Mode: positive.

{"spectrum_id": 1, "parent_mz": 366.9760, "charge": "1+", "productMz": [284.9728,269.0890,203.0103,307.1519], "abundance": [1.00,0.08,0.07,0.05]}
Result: Likely salt cluster ion: C6H12O10PNa4+. A better scan would help confirm this. Retention 2.8 min.

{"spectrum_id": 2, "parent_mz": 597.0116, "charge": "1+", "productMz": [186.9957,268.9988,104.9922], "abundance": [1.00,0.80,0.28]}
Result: Likely salt cluster ion: C14H21O14Na8+. Retention 2.6 min.

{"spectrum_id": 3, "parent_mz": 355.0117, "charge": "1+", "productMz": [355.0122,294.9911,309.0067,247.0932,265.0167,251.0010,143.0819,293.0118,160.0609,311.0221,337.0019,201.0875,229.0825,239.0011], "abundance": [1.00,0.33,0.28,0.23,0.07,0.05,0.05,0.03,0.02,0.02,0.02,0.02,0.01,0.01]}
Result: Ranked ion formulas (unconfirmed): C9H17ClKN2O6S+, score 0.08. Precursor loses CH2O2 to 309.0067, C2H4O2 to 294.9911. By mass alone: 143.0819 C6H11N2O2+. Retention 2.1 min.

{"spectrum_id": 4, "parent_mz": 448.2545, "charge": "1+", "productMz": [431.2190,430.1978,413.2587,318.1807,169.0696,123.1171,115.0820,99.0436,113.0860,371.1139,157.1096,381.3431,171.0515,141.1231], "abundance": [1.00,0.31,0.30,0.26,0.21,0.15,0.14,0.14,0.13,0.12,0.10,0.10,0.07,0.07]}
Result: By mass alone: 123.1171 C9H15+. Retention 1.7 min.

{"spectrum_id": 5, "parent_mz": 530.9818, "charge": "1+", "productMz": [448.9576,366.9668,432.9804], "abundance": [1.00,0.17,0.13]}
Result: Reads as inorganic or metal-containing ion. A better scan would help confirm this. Retention 2.6 min.

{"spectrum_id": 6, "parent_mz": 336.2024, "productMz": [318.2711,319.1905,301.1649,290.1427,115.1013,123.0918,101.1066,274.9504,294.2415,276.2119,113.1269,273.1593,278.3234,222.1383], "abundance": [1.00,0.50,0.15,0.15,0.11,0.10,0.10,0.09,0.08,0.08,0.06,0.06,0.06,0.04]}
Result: Precursor loses H2O + NH3 to 301.1649. By mass alone: 123.0918 C7H11N2+. Retention 2.0 min.

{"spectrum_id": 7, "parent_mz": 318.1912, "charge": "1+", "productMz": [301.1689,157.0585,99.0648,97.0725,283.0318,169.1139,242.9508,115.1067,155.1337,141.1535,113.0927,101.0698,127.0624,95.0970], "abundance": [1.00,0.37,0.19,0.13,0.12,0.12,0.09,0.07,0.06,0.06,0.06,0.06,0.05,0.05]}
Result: Best ion formula, uncertain: C15H28NO6+. A better scan would help confirm this. Retention 2.1 min.

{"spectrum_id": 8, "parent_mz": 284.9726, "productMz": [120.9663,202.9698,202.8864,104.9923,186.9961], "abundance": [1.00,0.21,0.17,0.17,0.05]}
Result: Reads as inorganic or metal-containing ion. Retention 2.6 min.

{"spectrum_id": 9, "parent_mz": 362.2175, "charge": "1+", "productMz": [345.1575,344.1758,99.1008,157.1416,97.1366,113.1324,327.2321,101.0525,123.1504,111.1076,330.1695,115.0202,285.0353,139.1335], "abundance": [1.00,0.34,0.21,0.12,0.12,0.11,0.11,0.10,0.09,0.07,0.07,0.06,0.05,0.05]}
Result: Ion formula C17H32NO7+; adduct and structure open. A better scan would help confirm this. Retention 2.5 min.

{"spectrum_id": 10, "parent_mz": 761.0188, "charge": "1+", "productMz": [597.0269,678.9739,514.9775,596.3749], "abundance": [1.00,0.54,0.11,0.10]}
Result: Likely salt cluster ion: C18H27O18Na10+. A better scan would help confirm this. Retention 2.7 min.

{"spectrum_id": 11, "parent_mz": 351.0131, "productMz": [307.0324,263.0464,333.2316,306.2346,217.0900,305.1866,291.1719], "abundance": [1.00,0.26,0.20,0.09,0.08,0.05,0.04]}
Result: Likely iron adduct ion: FeC12H16O7Na+. A better scan would help confirm this. Retention 2.2 min.

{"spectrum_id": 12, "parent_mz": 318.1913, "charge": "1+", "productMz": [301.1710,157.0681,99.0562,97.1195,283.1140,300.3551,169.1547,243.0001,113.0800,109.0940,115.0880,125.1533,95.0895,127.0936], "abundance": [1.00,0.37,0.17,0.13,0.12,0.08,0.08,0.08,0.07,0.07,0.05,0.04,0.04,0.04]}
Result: Ion formula C15H28NO6+; adduct and structure open. A better scan would help confirm this. Much of the strong signal is not assigned to this ion. Retention 1.6 min.

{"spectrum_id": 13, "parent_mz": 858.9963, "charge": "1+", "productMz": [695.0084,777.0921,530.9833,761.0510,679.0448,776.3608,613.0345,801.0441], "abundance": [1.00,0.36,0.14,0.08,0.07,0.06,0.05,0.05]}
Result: Likely salt cluster ion: C20H30O20Na10K+. A better scan would help confirm this. Retention 2.7 min.

{"spectrum_id": 14, "parent_mz": 432.2606, "charge": "1+", "productMz": [415.2586,397.1860,414.4126,355.1371,99.0960], "abundance": [1.00,0.14,0.09,0.05,0.04], "ann": ["C21H37NO7+•","","","",""]}
Result: Best ion formula, uncertain: C21H38NO8+. A better scan would help confirm this. Retention 1.7 min.

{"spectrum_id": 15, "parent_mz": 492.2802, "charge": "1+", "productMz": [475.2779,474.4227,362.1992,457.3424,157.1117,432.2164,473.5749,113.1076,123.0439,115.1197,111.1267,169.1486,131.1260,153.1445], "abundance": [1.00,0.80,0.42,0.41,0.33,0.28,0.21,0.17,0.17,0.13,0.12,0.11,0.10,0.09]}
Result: Ion formula C23H42NO10+; adduct and structure open. A better scan would help confirm this. Retention 1.8 min.

{"spectrum_id": 16, "parent_mz": 235.0929, "charge": "1+", "productMz": [235.0931,102.0549,160.0608,189.0874,217.0824,132.0658], "abundance": [1.00,0.95,0.83,0.41,0.30,0.23], "ann": ["C8H15N2O6+ (precursor)","C4H8NO2+ (piece *CCNCC(=O)O)","C6H10NO4+ (piece *CCN(CC(=O)O)CC(=O)O)","C7H13N2O4+ (loss of CH2O2)","C8H13N2O5+ (loss of H2O)","C5H10NO3+"]}
Result: Likely Ethylenediaminetriacetic acid, O=C(O)CNCCN(CC(=O)O)CC(=O)O (C8H14N2O6, [M+H]+). Retention 2.3 min.
Chance of each structure for C8H14N2O6 [M+H]+: 70% Ethylenediaminetriacetic acid, O=C(O)CNCCN(CC(=O)O)CC(=O)O; 30% other

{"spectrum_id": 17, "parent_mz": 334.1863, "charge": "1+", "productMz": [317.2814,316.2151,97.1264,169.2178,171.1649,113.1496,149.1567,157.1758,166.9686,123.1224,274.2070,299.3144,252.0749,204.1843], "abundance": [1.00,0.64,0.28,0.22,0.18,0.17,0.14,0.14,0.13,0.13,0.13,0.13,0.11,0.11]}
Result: Ion formula C15H28NO7+; adduct and structure open. A better scan would help confirm this. Retention 2.5 min.

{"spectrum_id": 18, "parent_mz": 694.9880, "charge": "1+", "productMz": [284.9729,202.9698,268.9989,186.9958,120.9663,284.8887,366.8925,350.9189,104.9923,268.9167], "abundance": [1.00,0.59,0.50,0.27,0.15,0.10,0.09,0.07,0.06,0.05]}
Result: Reads as inorganic or metal-containing ion. Retention 2.8 min.

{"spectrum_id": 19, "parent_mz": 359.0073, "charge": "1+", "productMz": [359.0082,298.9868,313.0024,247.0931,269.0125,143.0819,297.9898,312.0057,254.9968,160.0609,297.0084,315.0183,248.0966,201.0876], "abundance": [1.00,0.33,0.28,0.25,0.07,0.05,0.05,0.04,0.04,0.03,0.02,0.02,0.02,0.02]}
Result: Precursor loses CH2O2 to 313.0024, C2H4O2 to 298.9868. By mass alone: 143.0819 C6H11N2O2+. Retention 2.1 min.

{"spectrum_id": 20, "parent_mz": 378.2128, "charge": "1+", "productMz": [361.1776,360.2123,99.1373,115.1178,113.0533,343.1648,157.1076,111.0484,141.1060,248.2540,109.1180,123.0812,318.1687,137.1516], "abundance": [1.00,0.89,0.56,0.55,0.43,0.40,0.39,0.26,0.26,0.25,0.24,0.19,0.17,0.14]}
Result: By mass alone: 123.0812 C8H11O+. Retention 1.8 min.

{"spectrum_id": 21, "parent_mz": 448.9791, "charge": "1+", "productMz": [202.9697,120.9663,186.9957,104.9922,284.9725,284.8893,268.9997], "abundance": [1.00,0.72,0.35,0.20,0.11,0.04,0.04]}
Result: Reads as inorganic or metal-containing ion. Retention 2.8 min.

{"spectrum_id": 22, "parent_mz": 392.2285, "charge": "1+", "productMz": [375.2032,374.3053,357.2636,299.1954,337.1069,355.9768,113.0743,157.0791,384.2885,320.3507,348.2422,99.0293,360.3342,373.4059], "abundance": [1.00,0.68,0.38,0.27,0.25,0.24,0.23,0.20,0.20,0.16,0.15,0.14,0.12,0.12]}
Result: Best ion formula, uncertain: C18H34NO8+. A better scan would help confirm this. Retention 2.4 min.

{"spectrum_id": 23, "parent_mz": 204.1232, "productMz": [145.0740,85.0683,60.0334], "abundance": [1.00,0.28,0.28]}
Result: Best ion formula, uncertain: C9H18NO4+. Retention 2.4 min.

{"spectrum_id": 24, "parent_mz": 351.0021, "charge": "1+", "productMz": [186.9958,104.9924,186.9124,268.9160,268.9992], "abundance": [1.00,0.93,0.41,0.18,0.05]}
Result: Likely salt cluster ion: C8H12O8Na5+. Retention 2.7 min.

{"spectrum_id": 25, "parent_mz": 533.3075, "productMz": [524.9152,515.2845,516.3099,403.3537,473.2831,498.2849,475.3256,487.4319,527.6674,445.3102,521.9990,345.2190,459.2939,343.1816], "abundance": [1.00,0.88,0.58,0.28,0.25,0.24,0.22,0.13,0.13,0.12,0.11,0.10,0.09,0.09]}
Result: Best ion formula, uncertain: C28H46NaO8+. A better scan would help confirm this. Retention 2.0 min.

{"spectrum_id": 26, "parent_mz": 448.2547, "charge": "1+", "productMz": [97.0647,115.0754,99.0439,169.0862,116.0706,113.0597,109.0649,101.0598,131.0705,123.0805,125.0600,111.0804,118.0862,157.0857], "abundance": [1.00,0.93,0.77,0.68,0.64,0.60,0.44,0.40,0.39,0.36,0.30,0.28,0.22,0.21], "ann": ["C6H9O+","C6H11O2+","C5H7O2+","C9H13O3+","","C6H9O2+","C7H9O+","C5H9O2+","C6H11O3+","C8H11O+","C7H9O2+","C7H11O+","","C8H13O3+"]}
Result: Best ion formula, uncertain: C21H38NO9+. Retention 2.4 min.

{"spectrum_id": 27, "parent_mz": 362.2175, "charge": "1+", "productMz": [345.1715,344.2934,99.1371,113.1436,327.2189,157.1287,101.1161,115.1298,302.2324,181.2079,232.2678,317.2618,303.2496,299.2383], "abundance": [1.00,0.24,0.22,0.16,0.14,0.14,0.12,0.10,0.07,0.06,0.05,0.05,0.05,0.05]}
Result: Ion formula C17H32NO7+; adduct and structure open. A better scan would help confirm this. Much of the strong signal is not assigned to this ion. Retention 1.8 min.

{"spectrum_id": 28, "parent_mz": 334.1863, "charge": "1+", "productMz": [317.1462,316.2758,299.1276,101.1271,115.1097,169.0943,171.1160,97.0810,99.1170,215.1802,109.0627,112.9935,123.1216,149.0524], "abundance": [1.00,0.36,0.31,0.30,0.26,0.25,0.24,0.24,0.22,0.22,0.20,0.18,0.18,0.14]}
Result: Best ion formula, uncertain: C15H28NO7+. A better scan would help confirm this. Retention 2.0 min.

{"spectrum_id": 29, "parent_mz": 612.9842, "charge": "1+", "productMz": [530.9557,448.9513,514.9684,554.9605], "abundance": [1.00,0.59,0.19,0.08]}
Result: Reads as inorganic or metal-containing ion. Retention 2.8 min.

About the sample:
Organism: Homo sapiens
MS platform: LTQ Velos ETD
Sample: material: blood plasma; clinical group: reference population, no known metabolic disease; method: LC-MS/MS lipidomics positive mode
Dataset: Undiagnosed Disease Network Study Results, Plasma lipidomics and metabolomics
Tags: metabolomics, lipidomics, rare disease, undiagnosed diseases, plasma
